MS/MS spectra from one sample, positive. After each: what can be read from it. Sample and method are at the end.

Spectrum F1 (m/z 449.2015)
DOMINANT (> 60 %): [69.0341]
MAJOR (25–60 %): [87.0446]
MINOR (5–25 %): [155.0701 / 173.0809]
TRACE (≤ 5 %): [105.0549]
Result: Likely CC(O)CC(=O)OC(C)CC(=O)OC(C)CC(=O)OC(C)CC(=O)OC(C)CC(=O)O (C20H32O11, [M+H]+). Likely class: Carboxylic acids and derivatives. Energy setting: 35.
Candidates for C20H32O11 [M+H]+, with the chance of each: CC(O)CC(=O)OC(C)CC(=O)OC(C)CC(=O)OC(C)CC(=O)OC(C)CC(=O)O: 0.77; not listed: 0.23
Fragment ions: 69.0341 C4H5O+; 87.0446 C4H7O2+; 105.0549 C4H9O3+; 155.0701 C8H11O3+; 173.0809 C8H13O4+

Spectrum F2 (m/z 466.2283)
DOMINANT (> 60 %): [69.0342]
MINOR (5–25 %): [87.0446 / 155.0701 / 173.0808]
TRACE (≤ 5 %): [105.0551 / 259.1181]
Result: [M+NH4]+ of C20H32O11; best candidate, uncertain: CC(O)CC(=O)OC(C)CC(=O)OC(C)CC(=O)OC(C)CC(=O)OC(C)CC(=O)O. Likely class: Carboxylic acids and derivatives. Energy setting: 35.
Candidates for C20H32O11 [M+NH4]+, with the chance of each: CC(O)CC(=O)OC(C)CC(=O)OC(C)CC(=O)OC(C)CC(=O)OC(C)CC(=O)O: 0.67; not listed: 0.33
Fragment ions: 69.0342 C4H5O+; 87.0446 C4H7O2+; 105.0551 C4H9O3+; 155.0701 C8H11O3+; 173.0808 C8H13O4+

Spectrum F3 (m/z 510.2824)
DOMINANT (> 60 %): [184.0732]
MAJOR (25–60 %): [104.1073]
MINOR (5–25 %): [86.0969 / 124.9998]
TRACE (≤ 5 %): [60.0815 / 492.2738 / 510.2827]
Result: Candidate ion formulas, none certain: C23H45NO9P+ (94% of fragment height); C28H41NNaO6+ (94% of fragment height). If right, neutral C23H44NO9P, [M+H]+. Under C23H45NO9P+: fragment formulas: 184.0732 C5H15NO4P+, 124.9998 C2H6O4P+, 104.1073 C5H14NO+, 86.0969 C5H12N+. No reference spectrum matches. Energy setting: 35.

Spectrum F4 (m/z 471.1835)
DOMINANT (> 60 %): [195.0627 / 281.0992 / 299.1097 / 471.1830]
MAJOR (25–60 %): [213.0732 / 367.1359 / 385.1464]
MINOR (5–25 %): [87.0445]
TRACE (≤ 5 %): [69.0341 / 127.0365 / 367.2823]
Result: Likely CC(O)CC(=O)OC(C)CC(=O)OC(C)CC(=O)OC(C)CC(=O)OC(C)CC(=O)O (C20H32O11, [M+Na]+). Likely class: Carboxylic acids and derivatives. Energy setting: 35.
Candidates for C20H32O11 [M+Na]+, with the chance of each: CC(O)CC(=O)OC(C)CC(=O)OC(C)CC(=O)OC(C)CC(=O)OC(C)CC(=O)O: 0.78; not listed: 0.22
Fragment ions: 69.0341 C4H5O+; 87.0445 C4H7O2+; 195.0627 C8H12NaO4+; 213.0732 C8H14NaO5+; 281.0992 C12H18NaO6+; 299.1097 C12H20NaO7+; 367.1359 C16H24NaO8+; 385.1464 C16H26NaO9+ (loss of C4H6O2); 471.1830 precursor

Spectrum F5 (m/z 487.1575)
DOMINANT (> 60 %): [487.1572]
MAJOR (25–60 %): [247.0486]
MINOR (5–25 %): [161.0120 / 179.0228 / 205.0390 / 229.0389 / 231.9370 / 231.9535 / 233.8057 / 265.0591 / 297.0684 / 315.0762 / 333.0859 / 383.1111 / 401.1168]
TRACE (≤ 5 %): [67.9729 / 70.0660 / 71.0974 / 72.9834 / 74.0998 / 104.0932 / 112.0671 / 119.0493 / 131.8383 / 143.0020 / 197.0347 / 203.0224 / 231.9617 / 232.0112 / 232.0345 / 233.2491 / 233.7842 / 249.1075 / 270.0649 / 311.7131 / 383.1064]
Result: Ion formula probably C20H32KO11+. Another ion of the same compound would help confirm this. Much of the strong signal is not assigned to this ion. Energy setting: 35.

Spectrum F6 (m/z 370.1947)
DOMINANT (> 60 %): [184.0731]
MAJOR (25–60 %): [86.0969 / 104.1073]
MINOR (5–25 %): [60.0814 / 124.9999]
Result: By mass alone: 104.1073 C5H14NO+, 86.0969 C5H12N+. Possible markers: 104.1073 (choline). No confident formula. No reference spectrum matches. Energy setting: 35.

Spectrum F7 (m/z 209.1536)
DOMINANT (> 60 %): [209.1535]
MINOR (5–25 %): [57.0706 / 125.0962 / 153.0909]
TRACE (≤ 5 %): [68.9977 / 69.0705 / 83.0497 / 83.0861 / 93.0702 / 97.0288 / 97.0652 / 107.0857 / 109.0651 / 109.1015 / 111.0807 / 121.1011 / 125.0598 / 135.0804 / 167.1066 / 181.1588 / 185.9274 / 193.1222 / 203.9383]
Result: Likely formula C13H20O2 ([M+H]+, ion C13H21O2+). Energy setting: 35.
Fragment ions: 57.0706 C4H9+; 68.9977 C3HO2+; 69.0705 C5H9+; 83.0497 C5H7O+; 83.0861 C6H11+; 93.0702 C7H9+; 97.0288 C5H5O2+; 97.0652 C6H9O+; 107.0857 C8H11+; 109.1015 C8H13+; 111.0807 C7H11O+ (loss of C6H10O); 125.0598 C7H9O2+ (loss of C6H12); 125.0962 C8H13O+ (loss of C5H8O); 135.0804 C9H11O+ (loss of C4H10O); 153.0909 C9H13O2+ (loss of C4H8); 167.1066 C10H15O2+ (loss of C3H6); 181.1588 C12H21O+ (loss of CO); 193.1222 C12H17O2+ (loss of CH4); 209.1535 precursor

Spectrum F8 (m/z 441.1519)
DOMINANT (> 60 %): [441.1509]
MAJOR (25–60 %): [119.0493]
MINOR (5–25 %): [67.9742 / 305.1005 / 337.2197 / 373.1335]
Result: Ion formula probably C22H26NaO8+. Energy setting: 35.
Fragment ions: 119.0493 C8H7O+; 305.1005 C14H18NaO6+; 441.1509 precursor

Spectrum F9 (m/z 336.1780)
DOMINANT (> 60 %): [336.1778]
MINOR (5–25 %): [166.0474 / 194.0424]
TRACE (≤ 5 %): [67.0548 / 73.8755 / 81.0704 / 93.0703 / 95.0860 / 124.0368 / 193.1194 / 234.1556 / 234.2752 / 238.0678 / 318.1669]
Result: Candidate ion formulas, none certain: C16H27NNaO5+ (55% of fragment height). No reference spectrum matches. Energy setting: 35.

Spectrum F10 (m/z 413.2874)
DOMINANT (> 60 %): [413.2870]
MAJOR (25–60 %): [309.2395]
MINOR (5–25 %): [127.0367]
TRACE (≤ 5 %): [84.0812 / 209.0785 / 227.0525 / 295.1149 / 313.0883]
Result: Candidate ion formulas, none certain: C21H42NaO6+ (78% of fragment height). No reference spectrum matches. Energy setting: 35.

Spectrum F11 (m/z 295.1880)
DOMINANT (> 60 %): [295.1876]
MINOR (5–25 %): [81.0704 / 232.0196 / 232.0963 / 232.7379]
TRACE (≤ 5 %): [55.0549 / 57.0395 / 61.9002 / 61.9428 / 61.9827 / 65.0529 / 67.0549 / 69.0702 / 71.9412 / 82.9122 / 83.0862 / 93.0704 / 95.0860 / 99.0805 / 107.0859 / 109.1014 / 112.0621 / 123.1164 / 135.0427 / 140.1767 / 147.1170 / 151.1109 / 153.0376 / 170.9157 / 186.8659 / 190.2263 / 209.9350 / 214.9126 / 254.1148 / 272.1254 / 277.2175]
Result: By mass alone: 109.1014 C8H13+, 99.0805 C6H11O+, 95.0860 C7H11+, 93.0704 C7H9+, 81.0704 C6H9+, 69.0702 C5H9+. No confident formula. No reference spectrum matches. Energy setting: 35.

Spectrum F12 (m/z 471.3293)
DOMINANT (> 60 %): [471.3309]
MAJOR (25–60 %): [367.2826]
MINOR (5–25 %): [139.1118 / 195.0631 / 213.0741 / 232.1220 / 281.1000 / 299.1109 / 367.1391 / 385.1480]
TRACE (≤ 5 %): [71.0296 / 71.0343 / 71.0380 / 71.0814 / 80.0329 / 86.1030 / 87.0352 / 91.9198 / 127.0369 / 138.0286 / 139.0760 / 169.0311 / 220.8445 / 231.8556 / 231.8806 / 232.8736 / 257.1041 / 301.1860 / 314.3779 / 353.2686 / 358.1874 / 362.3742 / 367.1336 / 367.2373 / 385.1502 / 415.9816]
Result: By mass alone: 139.1118 C9H15O+, 139.0760 C8H11O2+. No confident formula. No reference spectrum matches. Energy setting: 35.

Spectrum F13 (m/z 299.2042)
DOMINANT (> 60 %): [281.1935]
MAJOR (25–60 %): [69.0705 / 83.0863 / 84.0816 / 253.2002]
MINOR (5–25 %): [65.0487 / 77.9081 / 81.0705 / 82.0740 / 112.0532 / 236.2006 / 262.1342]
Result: Composition C16H28NO4+; not identified further. What was isolated is the M+1 isotope of that ion. Energy setting: 35.

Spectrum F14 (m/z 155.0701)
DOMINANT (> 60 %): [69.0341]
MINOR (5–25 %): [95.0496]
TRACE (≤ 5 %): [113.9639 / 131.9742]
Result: Ion formula probably C8H11O3+. The call may need more than this one scan. Energy setting: 35.
Candidates for C8H10O3 [M+H]+, with the chance of each: Syringol, COc1cccc(OC)c1O: 0.10; not listed: 0.90
Fragment ions: 69.0341 C4H5O+ (loss of C4H6O2); 95.0496 C6H7O+ (loss of C2H4O2)

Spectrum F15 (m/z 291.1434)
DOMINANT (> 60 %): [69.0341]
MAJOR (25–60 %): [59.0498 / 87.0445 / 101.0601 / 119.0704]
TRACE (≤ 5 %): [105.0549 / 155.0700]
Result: [M+H]+ of C13H22O7; best candidate, uncertain: COC(=O)CC(C)OC(=O)CC(C)OC(=O)CC(C)O. Likely class: Carboxylic acids and derivatives. Energy setting: 35.
Candidates for C13H22O7 [M+H]+, with the chance of each: COC(=O)CC(C)OC(=O)CC(C)OC(=O)CC(C)O: 0.54; 3-[3-(4-hydroxybutanoyloxy)pentanoyloxy]butanoic acid, CCC(CC(=O)OC(C)CC(=O)O)OC(=O)CCCO: 0.04; not listed: 0.42
Fragment ions: 59.0498 C3H7O+; 69.0341 C4H5O+; 87.0445 C4H7O2+; 101.0601 C5H9O2+; 119.0704 C5H11O3+; 155.0700 C8H11O3+
